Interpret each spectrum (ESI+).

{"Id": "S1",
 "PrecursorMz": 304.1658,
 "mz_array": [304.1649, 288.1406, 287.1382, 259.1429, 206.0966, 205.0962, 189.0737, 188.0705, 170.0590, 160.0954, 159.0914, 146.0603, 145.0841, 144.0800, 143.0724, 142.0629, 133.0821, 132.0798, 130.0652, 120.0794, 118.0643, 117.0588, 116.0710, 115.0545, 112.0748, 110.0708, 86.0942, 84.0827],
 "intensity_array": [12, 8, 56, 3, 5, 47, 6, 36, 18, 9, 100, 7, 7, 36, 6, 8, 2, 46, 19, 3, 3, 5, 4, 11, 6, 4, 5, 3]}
[M+H]+ of C16H21N3O3; a weak lead is tryptophylvaline, CC(C)C(NC(=O)C(N)Cc1c[nH]c2ccccc12)C(=O)O or something close to it. Likely class: Carboxylic acids and derivatives. (p = 0.57). RT 2.2 min.
Chance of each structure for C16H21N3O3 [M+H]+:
- tryptophylvaline, CC(C)C(NC(=O)C(N)Cc1c[nH]c2ccccc12)C(=O)O: 57%
- Val-trp, CC(C)C(N)C(=O)NC(Cc1c[nH]c2ccccc12)C(=O)O: 11%
- not listed: 32%
Fragment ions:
- 110.0708: C5H8N3+ loss of C11H14O3
- 112.0748: C6H10NO+ loss of C10H12N2O2
- 115.0545: C9H7+ loss of C7H15N3O3
- 130.0652: C9H8N+ loss of C7H14N2O3
- 132.0798: C9H10N+ loss of C7H12N2O3
- 144.0800: C10H10N+ loss of C6H12N2O3
- 146.0603: C9H8NO+ loss of C7H14N2O2
- 159.0914: C10H11N2+ loss of C6H11NO3
- 170.0590: C11H8NO+ loss of C5H14N2O2
- 188.0705: C11H10NO2+ loss of C5H12N2O
- 205.0962: C11H13N2O2+ loss of C5H9NO
- 287.1382: C16H19N2O3+ loss of NH3
- 304.1649: C16H22N3O3+ precursor

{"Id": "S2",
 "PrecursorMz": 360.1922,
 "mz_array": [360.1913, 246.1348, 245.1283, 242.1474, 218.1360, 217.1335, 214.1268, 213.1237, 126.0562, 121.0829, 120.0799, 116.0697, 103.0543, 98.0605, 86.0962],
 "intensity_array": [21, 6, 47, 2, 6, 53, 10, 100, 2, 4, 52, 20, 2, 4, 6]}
[M+H]+ of C19H25N3O4; probably Phe-Pro-Pro, NC(Cc1ccccc1)C(=O)N1CCCC1C(=O)N1CCCC1C(=O)O or a near isomer. Likely class: Polypeptides. (p = 0.75). RT 2.2 min.
Chance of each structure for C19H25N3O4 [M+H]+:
- Phe-Pro-Pro, NC(Cc1ccccc1)C(=O)N1CCCC1C(=O)N1CCCC1C(=O)O: 75%
- not listed: 25%
Fragment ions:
- 86.0962: C5H12N+
- 116.0697: C5H10NO2+
- 120.0799: C8H10N+
- 213.1237: C10H17N2O3+ loss of C9H9NO
- 217.1335: C13H17N2O+ loss of C6H9NO3
- 245.1283: C14H17N2O2+ loss of C5H9NO2
- 360.1913: C19H26N3O4+ precursor

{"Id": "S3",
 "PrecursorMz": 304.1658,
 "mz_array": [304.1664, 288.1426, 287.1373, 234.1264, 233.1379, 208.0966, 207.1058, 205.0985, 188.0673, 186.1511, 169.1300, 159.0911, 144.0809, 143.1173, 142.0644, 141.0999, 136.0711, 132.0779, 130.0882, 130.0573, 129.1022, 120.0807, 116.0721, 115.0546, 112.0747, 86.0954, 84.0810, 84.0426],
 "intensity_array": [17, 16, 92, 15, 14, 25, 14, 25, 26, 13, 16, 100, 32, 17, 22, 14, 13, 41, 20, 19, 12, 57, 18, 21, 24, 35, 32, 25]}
[M+H]+ of C16H21N3O3; a weak lead is Val-trp, CC(C)C(N)C(=O)NC(Cc1c[nH]c2ccccc12)C(=O)O or something close to it. (p = 0.58). RT 2.3 min.
Chance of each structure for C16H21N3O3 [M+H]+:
- tryptophylvaline, CC(C)C(NC(=O)C(N)Cc1c[nH]c2ccccc12)C(=O)O: 16%
- Val-trp, CC(C)C(N)C(=O)NC(Cc1c[nH]c2ccccc12)C(=O)O: 6%
- 2-(2-aminopentanoylamino)-3-(1H-indol-3-yl)propanoic acid, CCCC(N)C(=O)NC(Cc1c[nH]c2ccccc12)C(=O)O: 5%
- CCCC(NC(=O)C(N)Cc1c[nH]c2ccccc12)C(=O)O (in silico): 4%
- COC(=O)C(C)(C)NC(=O)C(N)Cc1c[nH]c2ccccc12 (in silico): 3%
- not listed: 66%
Fragment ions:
- 84.0810: C5H10N+
- 86.0954: C5H12N+
- 112.0747: C6H10NO+ loss of C10H12N2O2
- 115.0546: C9H7+ loss of C7H15N3O3
- 120.0807: C8H10N+ loss of C8H12N2O3
- 129.1022: C6H13N2O+ loss of C10H9NO2
- 136.0711: C3H10N3O3+ loss of C13H12
- 142.0644: C10H8N+ loss of C6H14N2O3
- 143.1173: C7H15N2O+ loss of C9H7NO2
- 144.0809: C10H10N+ loss of C6H12N2O3
- 159.0911: C10H11N2+ loss of C6H11NO3
- 205.0985: C11H13N2O2+ loss of C5H9NO
- 208.0966: C11H14NO3+ loss of C5H8N2
- 287.1373: C16H19N2O3+ loss of NH3
- 304.1664: C16H22N3O3+ precursor

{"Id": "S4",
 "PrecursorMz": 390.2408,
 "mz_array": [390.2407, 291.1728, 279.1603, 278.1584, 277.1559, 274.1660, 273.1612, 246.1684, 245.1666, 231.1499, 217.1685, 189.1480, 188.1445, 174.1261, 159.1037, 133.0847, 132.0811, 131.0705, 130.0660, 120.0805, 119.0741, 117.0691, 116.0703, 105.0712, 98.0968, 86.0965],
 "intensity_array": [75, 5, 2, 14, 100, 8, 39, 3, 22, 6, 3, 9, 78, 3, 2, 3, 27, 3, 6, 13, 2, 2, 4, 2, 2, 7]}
Ion formula probably C21H32N3O4+. (p = 0.78). RT 3.0 min.
Fragment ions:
- 86.0965: C5H12N+
- 116.0703: C5H10NO2+
- 120.0805: C8H10N+
- 130.0660: C9H8N+
- 132.0811: C9H10N+
- 188.1445: C13H18N+
- 231.1499: C14H19N2O+ loss of C7H13NO3
- 245.1666: C15H21N2O+ loss of C6H11NO3
- 273.1612: C16H21N2O2+ loss of C5H11NO2
- 390.2407: C21H32N3O4+ precursor

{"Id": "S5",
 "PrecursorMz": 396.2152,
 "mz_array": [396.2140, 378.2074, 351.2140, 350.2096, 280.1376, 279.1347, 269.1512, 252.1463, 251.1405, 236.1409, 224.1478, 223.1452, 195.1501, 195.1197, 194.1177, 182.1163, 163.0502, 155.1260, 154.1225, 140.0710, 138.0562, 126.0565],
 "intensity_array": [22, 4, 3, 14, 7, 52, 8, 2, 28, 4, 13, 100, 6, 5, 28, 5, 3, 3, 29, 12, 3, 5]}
Ion C19H30N3O6+, likely [M+H]+ of C19H29N3O6; structure open. Likely class: Carboxylic acids and derivatives. (p = 0.76). RT 3.0 min.
Fragment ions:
- 140.0710: C7H10NO2+
- 154.1225: C9H16NO+
- 182.1163: C10H16NO2+
- 194.1177: C11H16NO2+
- 195.1501: C11H19N2O+
- 223.1452: C12H19N2O2+ loss of C7H11NO4
- 279.1347: C14H19N2O4+ loss of C5H11NO2
- 350.2096: C18H28N3O4+ loss of CH2O2
- 396.2140: C19H30N3O6+ precursor

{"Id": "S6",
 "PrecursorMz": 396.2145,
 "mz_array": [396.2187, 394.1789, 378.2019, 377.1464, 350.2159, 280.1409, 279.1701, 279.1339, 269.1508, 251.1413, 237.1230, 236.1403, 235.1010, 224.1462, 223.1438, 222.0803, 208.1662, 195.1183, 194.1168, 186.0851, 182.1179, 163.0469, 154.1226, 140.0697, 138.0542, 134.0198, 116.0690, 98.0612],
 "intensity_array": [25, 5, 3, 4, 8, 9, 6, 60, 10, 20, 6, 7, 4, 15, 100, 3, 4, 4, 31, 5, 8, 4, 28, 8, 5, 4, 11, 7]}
Ion C19H30N3O6+, likely [M+H]+ of C19H29N3O6; structure open. Likely class: Carboxylic acids and derivatives. (p = 0.73). RT 3.0 min.
Fragment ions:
- 98.0612: C5H8NO+
- 116.0690: C5H10NO2+
- 138.0542: C7H8NO2+
- 140.0697: C7H10NO2+
- 154.1226: C9H16NO+
- 182.1179: C10H16NO2+
- 194.1168: C11H16NO2+
- 223.1438: C12H19N2O2+ loss of C7H11NO4
- 237.1230: C12H17N2O3+ loss of C7H13NO3
- 251.1413: C18H19O+ loss of CH11N3O5
- 279.1339: C14H19N2O4+ loss of C5H11NO2
- 279.1701: C15H23N2O3+ loss of C4H7NO3

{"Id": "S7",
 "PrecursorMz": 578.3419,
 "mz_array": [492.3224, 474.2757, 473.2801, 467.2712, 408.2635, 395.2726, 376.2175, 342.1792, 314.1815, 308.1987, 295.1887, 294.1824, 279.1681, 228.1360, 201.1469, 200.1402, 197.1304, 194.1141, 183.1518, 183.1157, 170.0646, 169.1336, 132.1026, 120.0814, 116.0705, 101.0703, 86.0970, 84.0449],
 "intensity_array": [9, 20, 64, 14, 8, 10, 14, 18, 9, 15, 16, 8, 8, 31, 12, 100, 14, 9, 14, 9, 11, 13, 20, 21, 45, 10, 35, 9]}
Low-mass fragments fit 132.1026 C6H14NO2+, 120.0814 C8H10N+, 116.0705 C5H10NO2+, 101.0703 C4H9N2O+, 86.0970 C5H12N+, 84.0449 C4H6NO+. Often a marker: 120.0814 (phenylalanine immonium), 86.0970 (leucine or isoleucine immonium); isomers are possible. RT 3.0 min.

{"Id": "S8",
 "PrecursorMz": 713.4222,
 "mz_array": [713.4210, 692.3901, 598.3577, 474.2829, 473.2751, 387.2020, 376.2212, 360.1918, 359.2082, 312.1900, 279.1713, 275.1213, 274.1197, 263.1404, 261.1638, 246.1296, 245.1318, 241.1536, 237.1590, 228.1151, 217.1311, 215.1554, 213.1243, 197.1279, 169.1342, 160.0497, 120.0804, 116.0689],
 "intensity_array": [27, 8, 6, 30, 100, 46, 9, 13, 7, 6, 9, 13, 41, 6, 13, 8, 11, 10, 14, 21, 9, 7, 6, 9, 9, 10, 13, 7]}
Low-mass fragments fit 169.1342 C9H17N2O+, 120.0804 C8H10N+. RT 3.0 min.

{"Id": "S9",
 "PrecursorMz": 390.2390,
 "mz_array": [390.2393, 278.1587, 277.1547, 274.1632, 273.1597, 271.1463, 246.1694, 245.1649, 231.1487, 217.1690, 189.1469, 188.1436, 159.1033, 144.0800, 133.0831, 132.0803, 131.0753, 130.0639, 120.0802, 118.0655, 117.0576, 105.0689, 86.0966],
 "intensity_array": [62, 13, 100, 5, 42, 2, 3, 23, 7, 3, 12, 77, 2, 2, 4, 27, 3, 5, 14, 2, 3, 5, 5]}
Ion formula probably C21H32N3O4+. (p = 0.78). RT 3.1 min.
Fragment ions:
- 86.0966: C5H12N+
- 105.0689: C8H9+
- 120.0802: C8H10N+
- 130.0639: C9H8N+
- 132.0803: C9H10N+
- 188.1436: C13H18N+
- 231.1487: C14H19N2O+ loss of C7H13NO3
- 245.1649: C15H21N2O+ loss of C6H11NO3
- 273.1597: C16H21N2O2+ loss of C5H11NO2
- 277.1547: C15H21N2O3+ loss of C6H11NO
- 390.2393: C21H32N3O4+ precursor

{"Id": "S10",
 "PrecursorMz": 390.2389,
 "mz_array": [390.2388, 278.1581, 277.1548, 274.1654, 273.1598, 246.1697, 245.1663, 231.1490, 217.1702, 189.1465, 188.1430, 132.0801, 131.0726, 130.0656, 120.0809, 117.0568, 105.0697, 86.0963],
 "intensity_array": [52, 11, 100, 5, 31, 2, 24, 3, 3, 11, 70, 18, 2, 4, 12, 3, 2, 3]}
Ion formula probably C21H32N3O4+. (p = 0.78). RT 3.1 min.
Fragment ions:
- 120.0809: C8H10N+
- 132.0801: C9H10N+
- 188.1430: C13H18N+
- 245.1663: C15H21N2O+ loss of C6H11NO3
- 273.1598: C16H21N2O2+ loss of C5H11NO2
- 277.1548: C15H21N2O3+ loss of C6H11NO
- 390.2388: C21H32N3O4+ precursor

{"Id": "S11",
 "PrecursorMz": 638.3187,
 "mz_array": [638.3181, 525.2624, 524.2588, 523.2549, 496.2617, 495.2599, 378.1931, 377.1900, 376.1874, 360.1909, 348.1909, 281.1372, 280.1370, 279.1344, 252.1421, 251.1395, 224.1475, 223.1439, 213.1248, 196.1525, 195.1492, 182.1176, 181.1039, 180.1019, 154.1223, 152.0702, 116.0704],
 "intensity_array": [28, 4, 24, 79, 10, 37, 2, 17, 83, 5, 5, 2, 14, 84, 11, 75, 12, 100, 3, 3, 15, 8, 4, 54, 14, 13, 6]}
Ion C33H44N5O8+, likely [M+H]+ of C33H43N5O8; structure open. (p = 0.82). RT 3.1 min.
Fragment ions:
- 116.0704: C5H10NO2+
- 152.0702: C8H10NO2+
- 154.1223: C9H16NO+
- 180.1019: C10H14NO2+
- 182.1176: C10H16NO2+
- 195.1492: C11H19N2O+
- 223.1439: C12H19N2O2+
- 251.1395: C13H19N2O3+
- 279.1344: C14H19N2O4+
- 348.1909: C18H26N3O4+
- 360.1909: C19H26N3O4+
- 523.2549: C28H35N4O6+ loss of C5H9NO2
- 638.3181: C33H44N5O8+ precursor

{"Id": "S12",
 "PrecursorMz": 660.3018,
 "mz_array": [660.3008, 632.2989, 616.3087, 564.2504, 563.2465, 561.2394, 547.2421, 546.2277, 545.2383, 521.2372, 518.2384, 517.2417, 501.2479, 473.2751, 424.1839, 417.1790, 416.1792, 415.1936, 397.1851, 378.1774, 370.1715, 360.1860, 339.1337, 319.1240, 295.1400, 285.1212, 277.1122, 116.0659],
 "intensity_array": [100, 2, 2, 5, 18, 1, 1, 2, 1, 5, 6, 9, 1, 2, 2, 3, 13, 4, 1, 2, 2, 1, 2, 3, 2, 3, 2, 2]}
Ion C33H43N5NaO8+, likely [M+Na]+ of C33H43N5O8; structure open. (p = 0.76). RT 3.1 min.
Fragment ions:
- 546.2277: C27H33N5NaO6+ loss of C6H10O2
- 616.3087: C32H43N5NaO6+ loss of CO2
- 632.2989: C32H43N5NaO7+ loss of CO
- 660.3008: C33H43N5NaO8+ precursor

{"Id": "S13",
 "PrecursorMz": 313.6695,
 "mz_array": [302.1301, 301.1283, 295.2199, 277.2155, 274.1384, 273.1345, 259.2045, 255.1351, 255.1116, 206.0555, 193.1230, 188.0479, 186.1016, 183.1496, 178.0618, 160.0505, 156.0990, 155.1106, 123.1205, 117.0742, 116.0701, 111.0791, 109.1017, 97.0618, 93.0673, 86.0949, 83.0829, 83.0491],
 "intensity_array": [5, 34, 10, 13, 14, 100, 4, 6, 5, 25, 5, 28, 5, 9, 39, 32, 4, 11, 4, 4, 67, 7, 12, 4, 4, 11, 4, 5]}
Low-mass fragments fit 109.1017 C8H13+, 86.0949 C5H12N+. RT 3.2 min.

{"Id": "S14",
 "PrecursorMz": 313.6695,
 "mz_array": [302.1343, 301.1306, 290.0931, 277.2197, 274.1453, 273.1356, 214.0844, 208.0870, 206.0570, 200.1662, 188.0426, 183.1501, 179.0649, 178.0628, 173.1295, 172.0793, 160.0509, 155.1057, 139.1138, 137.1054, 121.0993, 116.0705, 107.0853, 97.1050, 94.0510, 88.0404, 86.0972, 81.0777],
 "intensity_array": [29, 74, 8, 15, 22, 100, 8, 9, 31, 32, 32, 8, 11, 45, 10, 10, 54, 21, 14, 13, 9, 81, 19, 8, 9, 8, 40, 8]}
Low-mass fragments fit 107.0853 C8H11+, 88.0404 C3H6NO2+, 86.0972 C5H12N+. Often a marker: 86.0972 (leucine or isoleucine immonium); isomers are possible. RT 3.2 min.

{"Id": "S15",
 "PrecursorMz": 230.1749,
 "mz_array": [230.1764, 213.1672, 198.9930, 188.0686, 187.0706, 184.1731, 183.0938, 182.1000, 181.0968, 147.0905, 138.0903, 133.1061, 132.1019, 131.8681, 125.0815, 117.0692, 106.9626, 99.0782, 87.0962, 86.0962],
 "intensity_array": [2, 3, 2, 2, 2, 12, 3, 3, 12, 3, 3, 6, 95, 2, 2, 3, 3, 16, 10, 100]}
Ion C12H24NO3+, likely [M+H]+ of C12H23NO3; structure open. Likely class: Carboxylic acids and derivatives. This scan alone may not settle the call. (p = 0.92). RT 3.2 min.
Fragment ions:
- 86.0962: C5H12N+ loss of C7H12O3
- 132.1019: C6H14NO2+ loss of C6H10O
- 230.1764: C12H24NO3+ precursor

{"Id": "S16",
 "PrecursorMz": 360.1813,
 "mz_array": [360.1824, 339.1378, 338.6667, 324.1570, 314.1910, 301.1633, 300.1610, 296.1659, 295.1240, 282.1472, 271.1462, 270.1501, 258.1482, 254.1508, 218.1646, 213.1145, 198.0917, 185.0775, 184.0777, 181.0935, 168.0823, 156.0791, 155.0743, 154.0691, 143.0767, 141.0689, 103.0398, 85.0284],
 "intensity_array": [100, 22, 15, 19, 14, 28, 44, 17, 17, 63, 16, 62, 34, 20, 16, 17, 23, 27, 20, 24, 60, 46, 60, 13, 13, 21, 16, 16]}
Ion formula probably C20H26NO5+. (p = 0.59). RT 3.2 min.
Fragment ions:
- 85.0284: C4H5O2+
- 103.0398: C4H7O3+
- 141.0689: C11H9+
- 156.0791: C11H10N+
- 198.0917: C13H12NO+ loss of C7H14O4
- 258.1482: C16H20NO2+ loss of C4H6O3
- 270.1501: C17H20NO2+ loss of C3H6O3
- 282.1472: C18H20NO2+ loss of C2H6O3
- 296.1659: C19H22NO2+ loss of CH2O2 + H2O
- 300.1610: C18H22NO3+ loss of C2H4O2
- 324.1570: C20H22NO3+ loss of 2 H2O
- 360.1824: C20H26NO5+ precursor

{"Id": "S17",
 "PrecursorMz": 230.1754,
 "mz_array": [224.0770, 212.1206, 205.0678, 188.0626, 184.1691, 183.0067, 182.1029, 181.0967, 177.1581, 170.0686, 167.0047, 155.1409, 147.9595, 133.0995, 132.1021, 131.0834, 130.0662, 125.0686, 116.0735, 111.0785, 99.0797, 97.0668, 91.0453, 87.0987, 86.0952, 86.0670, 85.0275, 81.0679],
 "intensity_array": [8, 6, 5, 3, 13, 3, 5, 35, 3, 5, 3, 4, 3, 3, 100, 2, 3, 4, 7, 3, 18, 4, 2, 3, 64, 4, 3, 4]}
Ion C12H24NO3+, likely [M+H]+ of C12H23NO3; structure open. Likely class: Carboxylic acids and derivatives. This scan alone may not settle the call. (p = 0.92). RT 3.2 min.
Fragment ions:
- 86.0952: C5H12N+ loss of C7H12O3
- 99.0797: C6H11O+ loss of C6H13NO2
- 132.1021: C6H14NO2+ loss of C6H10O
- 184.1691: C11H22NO+ loss of CH2O2

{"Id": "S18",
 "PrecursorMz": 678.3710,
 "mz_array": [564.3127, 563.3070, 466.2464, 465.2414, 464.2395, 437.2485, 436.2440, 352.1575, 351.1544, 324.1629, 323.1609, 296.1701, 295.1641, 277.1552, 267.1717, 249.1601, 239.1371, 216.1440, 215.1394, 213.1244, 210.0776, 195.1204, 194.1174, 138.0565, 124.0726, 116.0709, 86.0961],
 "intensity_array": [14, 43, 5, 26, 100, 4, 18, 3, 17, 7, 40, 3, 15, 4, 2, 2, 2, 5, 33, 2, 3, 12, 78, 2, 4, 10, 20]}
Ion formula probably C33H52N5O10+. (p = 0.82). RT 3.2 min.
Fragment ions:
- 86.0961: C5H12N+
- 116.0709: C5H10NO2+
- 194.1174: C11H16NO2+
- 215.1394: C10H19N2O3+
- 277.1552: C15H21N2O3+
- 295.1641: C15H23N2O4+
- 351.1544: C17H23N2O6+
- 464.2395: C23H34N3O7+
- 563.3070: C28H43N4O8+ loss of C5H9NO2

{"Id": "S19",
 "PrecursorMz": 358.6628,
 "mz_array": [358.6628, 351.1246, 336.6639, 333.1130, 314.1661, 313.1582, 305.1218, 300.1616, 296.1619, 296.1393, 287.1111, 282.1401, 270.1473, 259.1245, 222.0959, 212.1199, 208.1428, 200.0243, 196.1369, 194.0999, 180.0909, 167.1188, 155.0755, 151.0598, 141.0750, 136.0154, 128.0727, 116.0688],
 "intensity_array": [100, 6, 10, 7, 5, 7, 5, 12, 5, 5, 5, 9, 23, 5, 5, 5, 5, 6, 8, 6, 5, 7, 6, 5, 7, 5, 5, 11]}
No annotation. RT 3.2 min.

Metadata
Study organism: Homo sapiens
Mass spectrometer: maXis
Preparation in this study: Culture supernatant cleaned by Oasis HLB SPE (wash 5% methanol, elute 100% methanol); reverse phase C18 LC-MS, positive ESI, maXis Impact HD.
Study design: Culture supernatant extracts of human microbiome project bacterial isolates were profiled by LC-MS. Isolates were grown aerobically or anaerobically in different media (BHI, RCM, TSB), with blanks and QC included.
Run details: setting: anaerobic; extract: SPE, 100% methanol elution; medium: tryptic soy broth; method: C18 reverse phase, positive ESI, maXis Impact HD; material: culture supernatant; strain: Clostridium cadaveris CC40 001C
Dataset: HMP cultures full set
